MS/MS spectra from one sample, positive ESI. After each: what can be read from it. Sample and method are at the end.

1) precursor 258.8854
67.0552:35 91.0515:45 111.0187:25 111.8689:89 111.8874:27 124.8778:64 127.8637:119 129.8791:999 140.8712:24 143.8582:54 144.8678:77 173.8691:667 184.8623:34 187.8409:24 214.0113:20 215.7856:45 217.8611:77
Reads as inorganic or metal-containing ion. Retention time: 55.3 min.

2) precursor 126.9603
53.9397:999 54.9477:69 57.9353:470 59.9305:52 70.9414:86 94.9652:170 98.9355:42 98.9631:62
Reads as inorganic or metal-containing ion. Retention time: 55.4 min.

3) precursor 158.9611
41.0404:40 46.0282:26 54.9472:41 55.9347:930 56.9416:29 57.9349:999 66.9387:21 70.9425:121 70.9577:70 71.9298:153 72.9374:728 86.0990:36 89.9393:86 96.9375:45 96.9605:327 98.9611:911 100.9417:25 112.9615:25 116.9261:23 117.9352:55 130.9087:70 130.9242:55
Reads as inorganic or metal-containing ion. Retention time: 55.5 min.

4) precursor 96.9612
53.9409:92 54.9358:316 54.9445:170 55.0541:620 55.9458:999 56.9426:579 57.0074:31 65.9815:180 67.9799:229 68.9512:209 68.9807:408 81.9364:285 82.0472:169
Reads as inorganic or metal-containing ion. Retention time: 55.5 min.

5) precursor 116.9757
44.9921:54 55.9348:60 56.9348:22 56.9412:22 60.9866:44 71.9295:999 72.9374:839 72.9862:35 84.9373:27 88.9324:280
Reads as inorganic or metal-containing ion. Retention time: 55.6 min.

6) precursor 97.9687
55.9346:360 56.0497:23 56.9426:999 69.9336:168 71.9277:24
Reads as inorganic or metal-containing ion. Retention time: 55.6 min.

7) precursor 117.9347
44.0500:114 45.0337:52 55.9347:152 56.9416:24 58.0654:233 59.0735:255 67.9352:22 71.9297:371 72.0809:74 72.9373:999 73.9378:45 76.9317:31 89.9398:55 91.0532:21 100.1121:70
Reads as iron adduct ion (FeCH2O3+). Retention time: 55.6 min.

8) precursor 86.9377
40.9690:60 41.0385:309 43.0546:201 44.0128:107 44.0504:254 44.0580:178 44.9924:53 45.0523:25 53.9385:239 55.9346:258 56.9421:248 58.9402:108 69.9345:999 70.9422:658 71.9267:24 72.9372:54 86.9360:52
Unknown. Retention time: 55.6 min.

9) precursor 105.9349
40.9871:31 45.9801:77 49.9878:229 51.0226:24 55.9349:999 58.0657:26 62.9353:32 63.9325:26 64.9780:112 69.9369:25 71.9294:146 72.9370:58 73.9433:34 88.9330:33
Reads as inorganic or metal-containing ion. Retention time: 55.7 min.

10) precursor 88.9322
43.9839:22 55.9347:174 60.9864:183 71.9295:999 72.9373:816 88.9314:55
Reads as inorganic or metal-containing ion. Retention time: 55.7 min.

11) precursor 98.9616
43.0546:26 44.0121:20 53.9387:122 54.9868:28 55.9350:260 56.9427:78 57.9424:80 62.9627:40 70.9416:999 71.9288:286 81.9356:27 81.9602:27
Reads as inorganic or metal-containing ion. Retention time: 55.7 min.

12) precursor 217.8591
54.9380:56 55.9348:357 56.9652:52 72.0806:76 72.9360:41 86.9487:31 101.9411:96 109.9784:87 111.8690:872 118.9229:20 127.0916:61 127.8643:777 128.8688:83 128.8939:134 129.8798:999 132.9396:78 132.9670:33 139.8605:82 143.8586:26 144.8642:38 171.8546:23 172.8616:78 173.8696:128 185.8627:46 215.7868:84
Reads as inorganic or metal-containing ion. Retention time: 55.8 min.

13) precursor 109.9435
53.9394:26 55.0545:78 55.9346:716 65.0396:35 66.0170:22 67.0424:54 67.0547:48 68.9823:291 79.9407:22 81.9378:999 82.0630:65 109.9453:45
Reads as inorganic or metal-containing ion. Retention time: 55.9 min.

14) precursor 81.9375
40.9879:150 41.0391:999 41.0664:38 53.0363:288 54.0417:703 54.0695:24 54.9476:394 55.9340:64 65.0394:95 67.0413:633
No annotation. Retention time: 55.9 min.

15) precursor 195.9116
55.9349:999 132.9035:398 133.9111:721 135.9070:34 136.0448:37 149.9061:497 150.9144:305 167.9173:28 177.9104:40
Reads as inorganic or metal-containing ion. Retention time: 55.9 min.

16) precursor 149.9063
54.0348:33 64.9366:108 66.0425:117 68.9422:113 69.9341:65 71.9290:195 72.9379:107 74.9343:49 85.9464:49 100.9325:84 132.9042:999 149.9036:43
Reads as inorganic or metal-containing ion. Retention time: 55.9 min.

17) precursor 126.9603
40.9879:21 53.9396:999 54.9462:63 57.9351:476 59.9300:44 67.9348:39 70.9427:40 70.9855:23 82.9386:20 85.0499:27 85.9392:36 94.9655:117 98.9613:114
Reads as inorganic or metal-containing ion. Retention time: 56.0 min.

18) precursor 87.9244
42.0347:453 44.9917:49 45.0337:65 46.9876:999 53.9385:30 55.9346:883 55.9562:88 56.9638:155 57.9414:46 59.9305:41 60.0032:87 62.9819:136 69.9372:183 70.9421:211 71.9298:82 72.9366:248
Reads as inorganic or metal-containing ion. Retention time: 56.0 min.

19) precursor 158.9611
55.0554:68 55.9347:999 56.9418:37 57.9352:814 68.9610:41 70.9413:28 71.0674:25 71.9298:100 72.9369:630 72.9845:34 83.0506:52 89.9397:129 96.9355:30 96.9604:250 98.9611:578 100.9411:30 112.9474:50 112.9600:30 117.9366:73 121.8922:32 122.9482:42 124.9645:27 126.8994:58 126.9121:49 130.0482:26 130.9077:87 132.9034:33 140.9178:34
Reads as inorganic or metal-containing ion. Retention time: 56.1 min.

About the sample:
Organism or sample type: Homo sapiens
Acquired on: 6545 Q-TOF LC/MS
Study: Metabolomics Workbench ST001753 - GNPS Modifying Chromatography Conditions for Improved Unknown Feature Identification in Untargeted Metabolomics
